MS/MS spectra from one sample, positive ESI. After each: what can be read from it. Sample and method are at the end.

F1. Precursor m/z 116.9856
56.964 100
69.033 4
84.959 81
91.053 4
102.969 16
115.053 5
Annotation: Likely inorganic or metal-containing ion. tR 3.1 min.

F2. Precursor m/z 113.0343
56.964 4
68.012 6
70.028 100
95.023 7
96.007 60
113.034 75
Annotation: Tentatively Uracil, O=c1cc[nH]c(=O)[nH]1 (C4H4N2O2, [M+H]+). Class: Diazines. tR 3.1 min.
Structure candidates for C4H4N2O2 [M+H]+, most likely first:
- Uracil, O=c1cc[nH]c(=O)[nH]1 0.61
- other 0.39
Assigned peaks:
- 68.012: C3H2NO+ loss of CH3NO
- 70.028: C3H4NO+ loss of HNCO
- 95.023: C4H3N2O+ loss of H2O
- 96.007: C4H2NO2+ loss of NH3
- 113.034: precursor

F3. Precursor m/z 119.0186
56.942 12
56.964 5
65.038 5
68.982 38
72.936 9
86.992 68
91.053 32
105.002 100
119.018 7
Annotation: Reads as magnesium adduct ion (MgC2H7O4+). tR 3.1 min.

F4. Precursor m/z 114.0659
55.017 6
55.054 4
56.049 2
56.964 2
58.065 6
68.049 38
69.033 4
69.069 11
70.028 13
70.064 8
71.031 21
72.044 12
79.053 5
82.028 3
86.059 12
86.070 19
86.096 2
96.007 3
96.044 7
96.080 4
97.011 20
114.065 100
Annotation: C4H8N3O+; most likely C4H7N3O as [M+H]+. No structure assigned. tR 3.1 min.

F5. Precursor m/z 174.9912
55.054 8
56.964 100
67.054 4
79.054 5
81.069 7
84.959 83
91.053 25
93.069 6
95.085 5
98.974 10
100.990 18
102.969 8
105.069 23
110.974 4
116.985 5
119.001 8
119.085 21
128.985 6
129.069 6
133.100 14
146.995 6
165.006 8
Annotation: Reads as calcium adduct ion (CaC4H7O5+). This scan alone may not settle the call. tR 3.1 min.

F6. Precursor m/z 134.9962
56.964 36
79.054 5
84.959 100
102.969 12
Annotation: Reads as calcium adduct ion (CaC2H7O4+). tR 3.1 min.

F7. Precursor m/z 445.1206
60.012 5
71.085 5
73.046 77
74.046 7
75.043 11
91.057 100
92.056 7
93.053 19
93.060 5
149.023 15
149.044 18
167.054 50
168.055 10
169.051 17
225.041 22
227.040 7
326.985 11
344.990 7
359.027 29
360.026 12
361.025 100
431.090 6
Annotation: By mass alone: 93.053 C3H9O3+, 75.043 C3H7O2+, 71.085 C5H11+. No confident formula. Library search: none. tR 3.1 min.

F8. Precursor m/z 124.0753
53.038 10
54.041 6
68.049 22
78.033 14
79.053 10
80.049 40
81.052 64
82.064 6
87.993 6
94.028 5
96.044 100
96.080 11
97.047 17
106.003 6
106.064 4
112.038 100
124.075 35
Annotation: C7H10NO+; most likely C7H9NO as [M+H]+. No structure assigned. tR 3.1 min.
Assigned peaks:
- 53.038: C4H5+ loss of C3H5NO
- 68.049: C4H6N+ loss of C3H4O
- 78.033: C5H4N+ loss of C2H6O
- 79.053: C6H7+ loss of CH3NO
- 80.049: C5H6N+ loss of C2H4O
- 82.064: C5H8N+ loss of C2H2O
- 94.028: C5H4NO+ loss of C2H6
- 96.044: C5H6NO+ loss of C2H4
- 96.080: C6H10N+ loss of CO
- 106.064: C7H8N+ loss of H2O
- 124.075: precursor

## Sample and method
Mass spectrometer: Orbitrap Fusion Lumos
Run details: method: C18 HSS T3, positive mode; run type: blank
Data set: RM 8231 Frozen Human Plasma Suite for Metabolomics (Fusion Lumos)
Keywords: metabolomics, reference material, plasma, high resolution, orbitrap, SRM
